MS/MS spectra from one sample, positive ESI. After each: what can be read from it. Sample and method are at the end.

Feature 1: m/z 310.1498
dominant [> 50 %]: 292.1377, 310.1491 [precursor] | major [20–50 %]: 116.0706 [C5H10NO2+], 130.0863 [C6H12NO2+], 274.1287 [C12H20NO6+ (2 H2O lost)], 278.1236 [C11H20NO7+ (CH4O lost)] | minor [5–20 %]: 85.0286 [C4H5O2+], 87.0441 [C4H7O2+], 88.0756 [C4H10NO+], 94.0652 [C6H8N+], 95.0491 [C6H7O+], 98.0600 [C5H8NO+], 99.0441 [C5H7O2+], 111.0439 [C6H7O2+], 112.0756 [C6H10NO+], 113.0598 [C6H9O2+], 127.0392 [C6H7O3+], 131.0701 [C6H11O3+], 139.0388 [C7H7O3+], 146.0812 [C6H12NO3+], 148.0966 [C6H14NO3+], 158.0813 [C7H12NO3+], 190.1075 [C8H16NO4+], 218.1013, 224.0914 [C11H14NO4+ (CH10O4 lost)], 242.1026 [C11H16NO5+ (CH8O3 lost)], 260.1132 [C11H18NO6+ (CH6O2 lost)] | trace [≤ 5 %]: 172.0961 [C8H14NO3+]
ID: Likely formula C12H23NO8 ([M+H]+, ion C12H24NO8+). (p = 0.98). Elutes at 42 s.

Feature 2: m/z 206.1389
dominant [> 50 %]: 118.0863 [C5H12NO2+ (C4H8O2 lost)] | major [20–50 %]: 206.1387 [precursor] | minor [5–20 %]: 174.1127 [C8H16NO3+ (CH4O lost)], 183.0066 | trace [≤ 5 %]: 98.0600 [C5H8NO+], 113.0599, 114.0550, 156.0656, 188.1072
ID: Likely formula C9H19NO4 ([M+H]+, ion C9H20NO4+). (p = 0.76). Elutes at 63 s.

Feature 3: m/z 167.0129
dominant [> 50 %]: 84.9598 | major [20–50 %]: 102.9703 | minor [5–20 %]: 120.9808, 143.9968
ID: Reads as inorganic or metal-containing ion. (p = 0.80). Elutes at 56 s.

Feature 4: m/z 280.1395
dominant [> 50 %]: 230.1019 [C10H16NO5+ (CH6O2 lost)], 248.1134 [C10H18NO6+ (CH4O lost)], 257.0607, 262.1288 [C11H20NO6+ (H2O lost)] | major [20–50 %]: 85.0285 [C4H5O2+], 134.0600 [C8H8NO+], 212.0915 [C10H14NO4+ (CH8O3 lost)], 220.0607, 244.1181 [C11H18NO5+ (2 H2O lost)] | minor [5–20 %]: 82.0653 [C5H8N+], 83.0493 [C5H7O+], 86.0604 [C4H8NO+], 97.0285 [C5H5O2+], 98.0604 [C5H8NO+], 110.0602 [C6H8NO+], 111.0441 [C6H7O2+], 115.0392 [C5H7O3+], 124.0756 [C7H10NO+], 126.0552 [C6H8NO2+], 127.0391 [C6H7O3+], 128.0707 [C6H10NO2+], 139.0388 [C7H7O3+], 152.0707 [C8H10NO2+], 153.0549 [C8H9O3+], 168.0649 [C8H10NO3+], 170.0816 [C8H12NO3+], 184.0966 [C9H14NO3+ (C2H8O4 lost)], 219.0577
ID: Likely formula C11H21NO7 ([M+H]+, ion C11H22NO7+). (p = 0.83). Elutes at 57 s.

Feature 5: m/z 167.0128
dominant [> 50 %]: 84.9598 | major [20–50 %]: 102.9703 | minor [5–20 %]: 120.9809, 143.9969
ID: Reads as inorganic or metal-containing ion. (p = 0.80). Elutes at 37 s.

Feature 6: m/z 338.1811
dominant [> 50 %]: 338.1825 [precursor] | minor [5–20 %]: 85.0287 [C4H5O2+], 87.0443 [C4H7O2+], 88.0759 [C4H10NO+], 98.0600 [C5H8NO+], 115.0394 [C5H7O3+], 121.0289 [C7H5O2+], 144.1020 [C7H14NO2+], 160.0975 [C7H14NO3+], 174.1122 [C8H16NO3+], 306.1551 [C13H24NO7+ (CH4O lost)], 320.1719 | trace [≤ 5 %]: 83.0493 [C5H7O+], 95.0493 [C6H7O+], 97.0285 [C5H5O2+], 101.0603 [C5H9O2+], 112.0758 [C6H10NO+], 126.0555 [C6H8NO2+], 129.0546 [C6H9O3+], 130.0862 [C6H12NO2+], 132.1019 [C6H14NO2+], 139.0400 [C7H7O3+], 142.0864 [C7H12NO2+], 153.0544 [C8H9O3+], 156.1030, 192.0681, 210.0763, 334.3872
ID: Likely formula C14H27NO8 ([M+H]+, ion C14H28NO8+). (p = 0.84). Elutes at 44 s.
Candidates for C14H27NO8 [M+H]+, with the chance of each: 0.07 COC1OC(CN2CC(O)C(O)C(C)C2CO)C(O)C(O)C1O; 0.07 COC1OC(CCN2CC(O)C(O)C(O)C2C)C(O)C(O)C1O; 0.03 COC1OC(CCN2CC(O)C(O)C(CO)C2)C(O)C(O)C1O; 0.83 other

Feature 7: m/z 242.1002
dominant [> 50 %]: 242.0998 [precursor] | major [20–50 %]: 201.0733 [C7H14NaO5+ (C2H3N lost)] | minor [5–20 %]: 210.0736 [C8H13NNaO4+ (CH4O lost)] | trace [≤ 5 %]: 112.0755 [C6H10NO+], 156.1015, 178.0863, 182.0804, 182.1175, 224.0902 [C9H15NNaO4+ (H2O lost)], 224.1253, 224.1650
ID: Ion formula probably C9H17NNaO5+. This scan alone may not settle the call. (p = 0.75). Elutes at 59 s.

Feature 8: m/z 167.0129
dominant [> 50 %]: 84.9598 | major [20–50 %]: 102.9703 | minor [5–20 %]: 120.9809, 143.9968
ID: Reads as inorganic or metal-containing ion. (p = 0.80). Elutes at 78 s.

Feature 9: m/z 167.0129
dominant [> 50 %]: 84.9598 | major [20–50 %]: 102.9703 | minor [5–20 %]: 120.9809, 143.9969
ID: Reads as inorganic or metal-containing ion. (p = 0.80). Elutes at 62 s.

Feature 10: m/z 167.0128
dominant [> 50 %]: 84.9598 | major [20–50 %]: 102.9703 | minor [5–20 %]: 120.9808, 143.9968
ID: Reads as inorganic or metal-containing ion. (p = 0.80). Elutes at 49 s.

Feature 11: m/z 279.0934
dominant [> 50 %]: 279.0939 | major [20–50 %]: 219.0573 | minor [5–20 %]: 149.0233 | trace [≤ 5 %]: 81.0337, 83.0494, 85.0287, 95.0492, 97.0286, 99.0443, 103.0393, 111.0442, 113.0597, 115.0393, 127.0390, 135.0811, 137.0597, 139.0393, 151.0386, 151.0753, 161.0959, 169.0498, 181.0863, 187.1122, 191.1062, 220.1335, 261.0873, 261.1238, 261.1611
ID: Ion formula probably C18H16OP+. This scan alone may not settle the call. Elutes at 67 s.

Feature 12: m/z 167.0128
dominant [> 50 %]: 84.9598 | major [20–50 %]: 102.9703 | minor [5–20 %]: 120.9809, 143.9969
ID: Reads as inorganic or metal-containing ion. (p = 0.80). Elutes at 73 s.

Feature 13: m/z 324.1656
dominant [> 50 %]: 112.0868, 130.0863 [C6H12NO2+], 306.1547 [C13H24NO7+ (H2O lost)] | major [20–50 %]: 85.0287 [C4H5O2+], 87.0443 [C4H7O2+], 98.0601 [C5H8NO+], 116.0707 [C5H10NO2+], 146.0809 [C6H12NO3+], 154.0867 [C8H12NO2+], 274.1280 [C12H20NO6+ (CH6O2 lost)], 292.1391 [C12H22NO7+ (CH4O lost)] | minor [5–20 %]: 83.0493 [C5H7O+], 84.0445 [C4H6NO+], 86.0602 [C4H8NO+], 95.0494 [C6H7O+], 95.0605, 99.0443 [C5H7O2+], 101.0598 [C5H9O2+], 111.0442 [C6H7O2+], 113.0592 [C6H9O2+], 127.0390 [C6H7O3+], 128.0705 [C6H10NO2+], 131.0705 [C6H11O3+], 180.1135, 197.1403, 213.1236, 288.1432, 306.1101
ID: Likely formula C13H25NO8 ([M+H]+, ion C13H26NO8+). (p = 0.87). Elutes at 62 s.

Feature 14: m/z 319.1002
dominant [> 50 %]: 319.0997 [precursor] | minor [5–20 %]: 301.1421 | trace [≤ 5 %]: 82.0655, 83.0493 [C5H7O+], 87.0445 [C4H7O2+], 90.0555, 91.0548 [C7H7+], 95.0489 [C6H7O+], 97.0285 [C5H5O2+], 99.0440 [C5H7O2+], 111.0441 [C6H7O2+], 112.0753, 115.0389 [C5H7O3+], 125.0600 [C7H9O2+], 133.0498 [C5H9O4+], 143.0322 [C4H8NaO4+], 152.0701, 153.0551 [C8H9O3+], 167.0824, 175.1097, 187.0575 [C6H12NaO5+], 203.1058, 215.0809, 269.1134, 301.1834
ID: Likely formula C11H20O9 ([M+Na]+, ion C11H20NaO9+). This scan alone may not settle the call. (p = 0.77). Elutes at 67 s.

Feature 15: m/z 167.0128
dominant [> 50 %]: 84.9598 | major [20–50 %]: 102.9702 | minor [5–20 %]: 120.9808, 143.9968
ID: Reads as inorganic or metal-containing ion. (p = 0.80). Elutes at 44 s.

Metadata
Source given for the study: environmental samples
Mass spectrometer: Q Exactive
Study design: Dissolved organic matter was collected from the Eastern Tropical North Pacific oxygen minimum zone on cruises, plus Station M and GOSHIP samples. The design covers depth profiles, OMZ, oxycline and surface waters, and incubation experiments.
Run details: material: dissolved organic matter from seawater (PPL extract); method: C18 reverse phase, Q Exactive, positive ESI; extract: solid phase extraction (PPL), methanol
Data set: Lab ETNP 2017 and 2018
Accession: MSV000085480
